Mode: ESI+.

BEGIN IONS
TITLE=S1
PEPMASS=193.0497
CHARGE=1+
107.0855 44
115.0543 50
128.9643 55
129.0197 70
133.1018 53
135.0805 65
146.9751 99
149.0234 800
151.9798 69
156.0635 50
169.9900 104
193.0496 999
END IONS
Tentative composition C10H9O4+. This spectrum alone may not be enough to confirm it. Observed at 622 s.
Fragment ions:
  193.0496 C10H9O4+ precursor
  149.0234 C8H5O3+ loss of C2H4O
  115.0543 C9H7+ loss of CH2O4

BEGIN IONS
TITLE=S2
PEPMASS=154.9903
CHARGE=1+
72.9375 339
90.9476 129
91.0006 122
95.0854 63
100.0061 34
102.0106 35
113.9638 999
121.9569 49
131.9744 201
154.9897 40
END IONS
Reads as inorganic or metal-containing ion. Observed at 629 s.

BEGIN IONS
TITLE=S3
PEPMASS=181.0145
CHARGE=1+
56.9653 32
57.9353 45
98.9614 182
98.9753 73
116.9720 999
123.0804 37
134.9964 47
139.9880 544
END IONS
Reads as inorganic or metal-containing ion. Observed at 634 s.

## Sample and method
Sample origin: Roseburia inulinivorans
Instrument: Q Exactive
This injection: method: reverse phase C18, positive mode, Q Exactive; time: 120 h; extract: methanol-water 4:1; medium: PBS 1x enriched with chemical compounds; setting: anaerobic; material: bacterial culture
Study: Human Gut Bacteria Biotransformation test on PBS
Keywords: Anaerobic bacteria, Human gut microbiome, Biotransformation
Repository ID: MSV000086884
